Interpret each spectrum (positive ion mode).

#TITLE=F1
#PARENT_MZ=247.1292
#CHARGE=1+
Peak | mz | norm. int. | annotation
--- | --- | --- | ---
1 | 56.0501 | 287 | C3H6N+
2 | 61.0112 | 70 | 
3 | 70.0292 | 299 | C3H4NO+
4 | 70.0656 | 338 | C4H8N+
5 | 72.0811 | 114 | C4H10N+
6 | 74.0240 | 120 | C2H4NO2+
7 | 86.0966 | 999 | C5H12N+
8 | 87.0555 | 47 | C3H7N2O+
9 | 87.0999 | 58 | 
10 | 104.0530 | 621 | 
11 | 112.0871 | 100 | 
12 | 116.0708 | 923 | C5H10NO2+
13 | 117.0741 | 75 | 
14 | 118.0864 | 75 | C5H12NO2+
15 | 121.0650 | 70 | C8H9O+
16 | 126.0552 | 43 | C6H8NO2+
17 | 132.1022 | 438 | C6H14NO2+
18 | 137.0600 | 53 | C8H9O2+
19 | 144.0810 | 55 | 
20 | 144.1021 | 67 | C7H14NO2+
21 | 155.1183 | 82 | C8H15N2O+ (C2H4O4 lost)
22 | 184.0968 | 95 | C9H14NO3+ (CH5NO2 lost)
23 | 189.1237 | 41 | C8H17N2O3+ (C2H2O2 lost)
24 | 199.1080 | 80 | C9H15N2O3+ (CH4O2 lost)
25 | 201.1236 | 581 | C9H17N2O3+ (CH2O2 lost)
26 | 202.1268 | 57 | 
27 | 224.9275 | 46 | 
28 | 247.1292 | 178 | precursor
Result: [M+H]+ of C10H18N2O5; a weak lead is Asp-Ile, CCC(C)C(NC(=O)C(N)CC(=O)O)C(=O)O or something close to it. Class: Carboxylic acids and derivatives. RT = 0.7 min.
Candidates for C10H18N2O5 [M+H]+, with the chance of each: Asp-Ile, CCC(C)C(NC(=O)C(N)CC(=O)O)C(=O)O (0.59); aspartylleucine, CC(C)CC(NC(=O)C(N)CC(=O)O)C(=O)O (0.11); none of these (0.30)

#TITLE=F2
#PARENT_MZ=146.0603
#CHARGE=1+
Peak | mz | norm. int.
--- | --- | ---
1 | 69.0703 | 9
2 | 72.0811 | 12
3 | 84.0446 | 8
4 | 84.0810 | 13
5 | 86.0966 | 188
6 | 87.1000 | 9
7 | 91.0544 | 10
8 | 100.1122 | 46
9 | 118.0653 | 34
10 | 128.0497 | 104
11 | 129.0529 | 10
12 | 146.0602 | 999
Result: The ion is C9H8NO+. Possibly formed in the source. RT = 0.8 min

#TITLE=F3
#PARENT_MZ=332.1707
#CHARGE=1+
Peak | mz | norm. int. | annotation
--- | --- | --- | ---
1 | 60.0813 | 85 | C3H10N+
2 | 72.0812 | 109 | C4H10N+
3 | 85.0286 | 157 | C4H5O2+
4 | 86.0966 | 176 | C5H12N+
5 | 105.0337 | 85 | C7H5O+
6 | 111.0442 | 115 | C6H7O2+
7 | 129.0548 | 167 | C6H9O3+
8 | 149.0600 | 999 | C9H9O2+
9 | 150.0633 | 112 | 
10 | 171.0654 | 43 | C8H11O4+
11 | 185.1651 | 67 | 
12 | 186.1240 | 53 | 
13 | 213.0761 | 236 | C10H13O5+
14 | 255.0868 | 65 | C12H15O6+ (C3H11NO lost)
15 | 332.1709 | 377 | precursor
Result: The ion is C15H26NO7+. Class: Fatty Acyls. RT = 0.8 min

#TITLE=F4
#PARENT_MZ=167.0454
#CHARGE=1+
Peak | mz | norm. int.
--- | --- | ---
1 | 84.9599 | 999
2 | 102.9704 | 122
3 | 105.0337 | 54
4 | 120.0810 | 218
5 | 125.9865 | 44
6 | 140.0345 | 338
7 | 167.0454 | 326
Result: C7H7N2O3+; most likely C7H6N2O3 as [M+H]+. No structure assigned. Some main peaks are unassigned, so the spectrum may be mixed. RT = 0.8 min

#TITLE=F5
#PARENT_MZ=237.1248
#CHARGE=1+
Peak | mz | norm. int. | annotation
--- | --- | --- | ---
1 | 59.0498 | 90 | C3H7O+
2 | 70.0655 | 42 | C4H8N+
3 | 84.0811 | 72 | C5H10N+
4 | 86.0602 | 356 | C4H8NO+
5 | 87.0443 | 99 | C4H7O2+
6 | 94.0653 | 72 | C6H8N+
7 | 102.0372 | 59 | 
8 | 105.0337 | 258 | C7H5O+
9 | 120.0809 | 48 | C8H10N+
10 | 132.0480 | 999 | 
11 | 133.0321 | 147 | 
12 | 133.0513 | 49 | 
13 | 135.0444 | 45 | C8H7O2+
14 | 148.0394 | 49 | C8H6NO2+ (C4H11NO lost)
15 | 148.1123 | 413 | C10H14N+ (C2H3NO3 lost)
16 | 149.0600 | 210 | C9H9O2+ (C3H8N2O lost)
17 | 150.0552 | 58 | C8H8NO2+ (C4H9NO lost)
18 | 158.0967 | 101 | C11H12N+ (CH5NO3 lost)
19 | 163.0758 | 188 | C10H11O2+ (C2H6N2O lost)
20 | 163.0868 | 171 | C9H11N2O+ (C3H6O2 lost)
21 | 174.0587 | 332 | 
22 | 175.1232 | 376 | C11H15N2+ (CH2O3 lost)
23 | 176.1268 | 57 | 
24 | 179.1187 | 45 | C10H15N2O+ (C2H2O2 lost)
25 | 191.0820 | 85 | C10H11N2O2+ (C2H6O lost)
26 | 192.0687 | 312 | 
27 | 192.0771 | 224 | 
28 | 237.1237 | 98 | precursor
Result: Tentative composition C12H17N2O3+. RT = 0.8 min

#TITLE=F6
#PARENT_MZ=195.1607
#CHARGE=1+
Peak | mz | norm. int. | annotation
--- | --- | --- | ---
1 | 70.0655 | 999 | C4H8N+
2 | 112.0871 | 633 | C5H10N3+ (C5H9N lost)
3 | 121.0286 | 460 | 
4 | 195.1607 | 171 | precursor
Result: Tentative composition C10H19N4+. RT = 0.8 min

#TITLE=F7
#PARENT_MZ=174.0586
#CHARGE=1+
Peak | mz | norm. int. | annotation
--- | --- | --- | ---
1 | 55.0185 | 445 | C3H3O+
2 | 67.0546 | 108 | C5H7+
3 | 71.0496 | 207 | C4H7O+
4 | 72.0812 | 180 | C4H10N+
5 | 79.0546 | 206 | C6H7+ (CH5NO2S lost)
6 | 81.0700 | 166 | C6H9+ (CH3NO2S lost)
7 | 86.0602 | 319 | C4H8NO+ (C3H4OS lost)
8 | 86.0966 | 135 | C5H12N+ (C2O2S lost)
9 | 87.0443 | 432 | C4H7O2+ (C3H5NS lost)
10 | 88.1122 | 140 | 
11 | 93.0701 | 234 | C7H9+ (H3NO2S lost)
12 | 95.0857 | 339 | C7H11+ (HNO2S lost)
13 | 97.0650 | 357 | C6H9O+ (CH3NOS lost)
14 | 100.1122 | 96 | 
15 | 101.0600 | 90 | C5H9O2+ (C2H3NS lost)
16 | 114.0915 | 189 | C6H12NO+ (COS lost)
17 | 115.0215 | 115 | C5H7OS+ (C2H5NO lost)
18 | 115.0755 | 91 | C6H11O2+ (CHNS lost)
19 | 125.0027 | 113 | 
20 | 129.0549 | 84 | 
21 | 130.0654 | 109 | 
22 | 130.0865 | 147 | C6H12NO2+ (CS lost)
23 | 132.0481 | 569 | C5H10NOS+ (C2H2O lost)
24 | 139.0756 | 177 | 
25 | 146.0600 | 111 | 
26 | 156.0116 | 999 | 
27 | 156.1386 | 157 | 
28 | 157.0154 | 85 | 
Result: Tentative composition C7H12NO2S+. RT = 0.8 min.
Candidates, with the chance of each: 3-(2-acetamidoethylsulfanyl)propanoic acid, CC(=O)NCCSCCC(=O)O as [M+H-H2O]+ (0.28); S-(2-acetamidoethyl) prop-2-enethioate, C=CC(=O)SCCNC(C)=O as [M+H]+ (0.10); CC(=O)NCCSC(=O)C(C)O as [M+H-H2O]+ (in silico) (0.03); none of these (0.59)

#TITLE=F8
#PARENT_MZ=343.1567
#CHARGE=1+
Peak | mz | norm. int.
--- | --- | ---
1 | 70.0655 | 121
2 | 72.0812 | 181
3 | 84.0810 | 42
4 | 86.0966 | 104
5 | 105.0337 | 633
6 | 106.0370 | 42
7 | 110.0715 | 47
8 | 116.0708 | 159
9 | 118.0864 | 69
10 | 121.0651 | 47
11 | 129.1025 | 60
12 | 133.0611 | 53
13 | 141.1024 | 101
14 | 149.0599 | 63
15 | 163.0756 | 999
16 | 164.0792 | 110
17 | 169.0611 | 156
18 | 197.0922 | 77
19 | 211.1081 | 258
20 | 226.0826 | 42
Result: Fragments with one fitting formula: 141.1024 C7H13N2O+, 129.1025 C6H13N2O+, 118.0864 C5H12NO2+, 116.0708 C5H10NO2+, 86.0966 C5H12N+, 72.0812 C4H10N+, 70.0655 C4H8N+. RT = 0.8 min

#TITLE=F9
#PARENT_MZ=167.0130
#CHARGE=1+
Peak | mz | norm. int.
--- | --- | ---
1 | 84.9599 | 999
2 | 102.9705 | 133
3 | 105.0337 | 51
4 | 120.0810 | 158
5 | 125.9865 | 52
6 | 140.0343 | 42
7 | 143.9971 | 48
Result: Probably not a sample metabolite as such: calcium adduct ion, CaC5H7N2O2+. RT = 0.8 min

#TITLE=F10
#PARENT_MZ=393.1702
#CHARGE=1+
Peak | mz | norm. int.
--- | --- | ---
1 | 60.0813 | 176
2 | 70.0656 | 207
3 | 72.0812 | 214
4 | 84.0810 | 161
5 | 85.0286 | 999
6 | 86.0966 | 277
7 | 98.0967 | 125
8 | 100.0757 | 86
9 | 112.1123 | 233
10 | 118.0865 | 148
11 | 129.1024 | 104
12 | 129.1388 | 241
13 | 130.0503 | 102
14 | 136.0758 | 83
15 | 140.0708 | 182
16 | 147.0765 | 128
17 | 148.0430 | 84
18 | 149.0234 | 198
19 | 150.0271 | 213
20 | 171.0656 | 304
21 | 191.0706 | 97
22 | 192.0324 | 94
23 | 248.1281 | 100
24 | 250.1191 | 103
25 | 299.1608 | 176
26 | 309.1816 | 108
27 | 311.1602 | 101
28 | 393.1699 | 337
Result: Ranked ion formulas (unconfirmed): C16H29N2O7S+, score 0.12. Fragments with one fitting formula: 171.0656 C8H11O4+, 147.0765 C5H11N2O3+, 140.0708 C7H10NO2+, 136.0758 C8H10NO+, 130.0503 C5H8NO3+, 129.1388 C7H17N2+, 129.1024 C6H13N2O+, 118.0865 C5H12NO2+, 112.1123 C7H14N+, 100.0757 C5H10NO+, 98.0967 C6H12N+, 86.0966 C5H12N+, 85.0286 C4H5O2+, 84.0810 C5H10N+, 72.0812 C4H10N+, 70.0656 C4H8N+, 60.0813 C3H10N+. RT = 0.8 min

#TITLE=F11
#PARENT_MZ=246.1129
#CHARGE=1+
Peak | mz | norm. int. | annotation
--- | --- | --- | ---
1 | 70.0655 | 47 | C4H8N+
2 | 84.0810 | 61 | C5H10N+
3 | 86.0966 | 62 | 
4 | 93.0700 | 40 | C7H9+
5 | 108.0445 | 121 | C6H6NO+
6 | 116.0708 | 41 | C5H10NO2+
7 | 121.0650 | 999 | C8H9O+
8 | 122.0683 | 89 | 
9 | 126.0551 | 561 | C6H8NO2+
10 | 140.1072 | 78 | 
11 | 246.1128 | 166 | precursor
Result: Tentative composition C14H16NO3+. RT = 0.8 min

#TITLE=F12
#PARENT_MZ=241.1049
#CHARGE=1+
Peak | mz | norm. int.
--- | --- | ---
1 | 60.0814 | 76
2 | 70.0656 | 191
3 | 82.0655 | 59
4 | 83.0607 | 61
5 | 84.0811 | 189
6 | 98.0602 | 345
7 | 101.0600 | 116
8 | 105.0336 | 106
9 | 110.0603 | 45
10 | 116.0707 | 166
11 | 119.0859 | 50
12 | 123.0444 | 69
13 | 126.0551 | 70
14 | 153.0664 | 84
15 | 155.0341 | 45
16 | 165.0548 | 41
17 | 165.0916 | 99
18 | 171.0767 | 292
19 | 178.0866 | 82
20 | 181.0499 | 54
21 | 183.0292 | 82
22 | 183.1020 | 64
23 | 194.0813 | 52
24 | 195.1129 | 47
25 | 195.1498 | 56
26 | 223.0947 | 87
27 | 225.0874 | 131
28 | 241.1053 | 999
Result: Ranked ion formulas (unconfirmed): C8H13N6O3+, score 0.60. Top candidate: [M+H]+ of C8H12N6O3. If C8H13N6O3+: main product ions: 223.0947 C8H11N6O2+, 116.0707 C5H10NO2+, 98.0602 C5H8NO+, 84.0811 C5H10N+, 83.0607 C4H7N2+, 82.0655 C5H8N+, 70.0656 C4H8N+, 60.0814 C3H10N+. Losses from the precursor: H2O to 223.0947. RT = 0.9 min

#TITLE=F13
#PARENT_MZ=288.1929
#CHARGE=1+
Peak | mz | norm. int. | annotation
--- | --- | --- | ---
1 | 70.0656 | 61 | C4H8N+
2 | 72.0812 | 629 | C4H10N+
3 | 74.0604 | 59 | C3H8NO+
4 | 74.0968 | 45 | C4H12N+
5 | 84.0446 | 116 | C4H6NO+
6 | 84.0811 | 148 | C5H10N+
7 | 86.0966 | 83 | C5H12N+
8 | 100.0758 | 64 | C5H10NO+
9 | 109.0649 | 40 | C7H9O+
10 | 112.0760 | 51 | C6H10NO+
11 | 116.0709 | 55 | C5H10NO2+
12 | 118.0865 | 85 | C5H12NO2+
13 | 120.0808 | 43 | C8H10N+
14 | 123.0807 | 53 | C8H11O+
15 | 129.1024 | 44 | C6H13N2O+
16 | 130.0866 | 89 | C6H12NO2+
17 | 143.1182 | 999 | C7H15N2O+
18 | 144.1216 | 80 | 
19 | 165.0550 | 67 | 
20 | 171.0768 | 49 | C7H11N2O3+
21 | 171.1130 | 354 | C8H15N2O2+
22 | 189.1231 | 61 | C8H17N2O3+ (C5H9NO lost)
23 | 225.0758 | 42 | 
24 | 235.0603 | 65 | 
25 | 253.0710 | 86 | 
26 | 271.0815 | 123 | 
27 | 271.1657 | 72 | C13H23N2O4+ (NH3 lost)
Result: [M+H]+ of C13H25N3O4; a weak lead is Ala-Val-Val, CC(N)C(=O)NC(C(=O)NC(C(=O)O)C(C)C)C(C)C or something close to it. RT = 0.9 min.
Candidates for C13H25N3O4 [M+H]+, with the chance of each: Ala-Val-Val, CC(N)C(=O)NC(C(=O)NC(C(=O)O)C(C)C)C(C)C (0.59); none of these (0.41)

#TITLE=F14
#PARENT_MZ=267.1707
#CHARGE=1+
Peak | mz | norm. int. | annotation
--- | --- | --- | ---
1 | 72.0812 | 716 | C4H10N+
2 | 112.0871 | 44 | 
3 | 137.0599 | 547 | C8H9O2+
4 | 138.0632 | 46 | 
5 | 179.0705 | 202 | C10H11O3+ (C4H12N2 lost)
6 | 250.1441 | 999 | C14H20NO3+ (NH3 lost)
7 | 251.1476 | 136 | 
8 | 267.1707 | 683 | precursor
Result: [M+H]+ of C14H22N2O3, probably COc1cc(CCC(=O)NCCCCN)ccc1O. Class: Phenols. RT = 0.9 min.
Candidates for C14H22N2O3 [M+H]+, with the chance of each: COc1cc(CCC(=O)NCCCCN)ccc1O (0.76); none of these (0.24)

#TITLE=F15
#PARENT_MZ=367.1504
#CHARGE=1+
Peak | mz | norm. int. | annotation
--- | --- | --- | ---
1 | 70.0655 | 156 | C4H8N+
2 | 84.0810 | 132 | C5H10N+
3 | 85.0287 | 174 | C4H5O2+
4 | 110.0715 | 171 | 
5 | 116.0708 | 118 | C5H10NO2+
6 | 120.0811 | 169 | C8H10N+
7 | 130.0654 | 440 | C9H8N+
8 | 132.0809 | 206 | C9H10N+
9 | 144.0810 | 363 | C10H10N+
10 | 146.0603 | 491 | C9H8NO+
11 | 156.0813 | 216 | C11H10N+
12 | 183.0917 | 144 | C12H11N2+
13 | 188.0710 | 999 | C11H10NO2+
14 | 202.0864 | 192 | C12H12NO2+
15 | 218.0662 | 140 | C8H12NO6+
16 | 221.1288 | 149 | C12H17N2O2+
17 | 229.0976 | 872 | C13H13N2O2+
18 | 230.1011 | 124 | 
19 | 235.0830 | 179 | 
20 | 251.1508 | 130 | 
21 | 258.1128 | 239 | C15H16NO3+
22 | 271.1080 | 172 | C15H15N2O3+ (C2H8O4 lost)
23 | 276.1237 | 280 | C15H18NO4+ (C2H5NO3 lost)
24 | 283.1086 | 122 | C16H15N2O3+ (CH8O4 lost)
25 | 331.1296 | 170 | C17H19N2O5+ (2 H2O lost)
26 | 332.1134 | 538 | C17H18NO6+ (H2O + NH3 lost)
27 | 349.1399 | 452 | C17H21N2O6+ (H2O lost)
28 | 350.1429 | 128 | 
Result: [M+H]+ of C17H22N2O7; probably 1-beta-D-Glucopyranosyl-L-tryptophan, NC(Cc1cn(C2OC(CO)C(O)C(O)C2O)c2ccccc12)C(=O)O or a near isomer. RT = 0.9 min.
Candidates for C17H22N2O7 [M+H]+, with the chance of each: Tryptophan 2-C-mannoside, NC(Cc1c(C2OC(CO)C(O)C(O)C2O)[nH]c2ccccc12)C(=O)O (0.30); 1-beta-D-Glucopyranosyl-L-tryptophan, NC(Cc1cn(C2OC(CO)C(O)C(O)C2O)c2ccccc12)C(=O)O (0.22); O=C(O)C1Cc2c([nH]c3ccccc23)C(C(O)C(O)C(O)C(O)CO)N1 (0.03); none of these (0.45)

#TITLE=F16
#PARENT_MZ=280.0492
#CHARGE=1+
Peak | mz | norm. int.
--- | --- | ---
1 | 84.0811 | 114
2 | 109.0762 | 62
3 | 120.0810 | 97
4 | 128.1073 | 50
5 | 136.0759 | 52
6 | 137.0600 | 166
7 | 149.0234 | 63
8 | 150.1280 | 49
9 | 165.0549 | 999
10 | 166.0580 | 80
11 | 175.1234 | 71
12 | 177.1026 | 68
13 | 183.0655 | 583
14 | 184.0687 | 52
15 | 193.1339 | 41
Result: Tentative composition C9H14NO7S+. RT = 0.9 min

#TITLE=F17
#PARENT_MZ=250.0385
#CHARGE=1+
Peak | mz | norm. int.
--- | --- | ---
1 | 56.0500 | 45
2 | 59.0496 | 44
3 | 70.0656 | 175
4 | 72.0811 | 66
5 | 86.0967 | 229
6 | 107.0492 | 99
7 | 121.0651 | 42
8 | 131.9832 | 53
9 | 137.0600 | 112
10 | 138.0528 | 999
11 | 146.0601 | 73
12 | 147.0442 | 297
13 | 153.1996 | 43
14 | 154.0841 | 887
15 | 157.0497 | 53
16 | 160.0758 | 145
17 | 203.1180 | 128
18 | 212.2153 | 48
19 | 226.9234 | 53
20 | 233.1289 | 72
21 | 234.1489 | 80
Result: Fragments with one fitting formula: 157.0497 C7H9O4+, 107.0492 C7H7O+, 72.0811 C4H10N+, 70.0656 C4H8N+. RT = 0.9 min

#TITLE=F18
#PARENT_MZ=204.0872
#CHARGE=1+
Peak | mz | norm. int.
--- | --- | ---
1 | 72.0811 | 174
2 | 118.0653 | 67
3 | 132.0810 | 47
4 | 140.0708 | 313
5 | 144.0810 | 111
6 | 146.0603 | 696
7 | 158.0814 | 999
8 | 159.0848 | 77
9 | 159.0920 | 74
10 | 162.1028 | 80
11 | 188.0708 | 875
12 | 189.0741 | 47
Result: Tentatively 2-[(2-carboxyacetyl)amino]-3-methylbutanoic acid, CC(C)C(NC(=O)CC(=O)O)C(=O)O (C8H13NO5, [M+H]+). Some main peaks are unassigned, so the spectrum may be mixed. RT = 0.9 min

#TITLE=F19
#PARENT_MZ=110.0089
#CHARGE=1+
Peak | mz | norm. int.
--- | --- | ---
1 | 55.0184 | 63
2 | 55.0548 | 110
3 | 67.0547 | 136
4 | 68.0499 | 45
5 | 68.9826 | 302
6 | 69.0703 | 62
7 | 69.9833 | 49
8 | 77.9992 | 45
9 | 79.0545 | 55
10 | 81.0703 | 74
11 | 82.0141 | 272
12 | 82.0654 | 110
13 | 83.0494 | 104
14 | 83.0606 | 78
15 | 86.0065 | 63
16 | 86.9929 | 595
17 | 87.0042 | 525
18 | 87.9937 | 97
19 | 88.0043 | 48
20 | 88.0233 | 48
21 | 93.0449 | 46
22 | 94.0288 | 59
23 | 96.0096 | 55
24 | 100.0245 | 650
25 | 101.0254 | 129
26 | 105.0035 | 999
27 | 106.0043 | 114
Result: Probably not a sample metabolite as such: magnesium adduct ion, MgC3H4NO2+. RT = 1.0 min

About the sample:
Organism or sample type: Mus musculus
Mass spectrometer: Q Exactive
Method: C18 positive mode DDA Q Exactive
Material: feces
Data set: Maternal Infant Mouse Antibiotics
Repository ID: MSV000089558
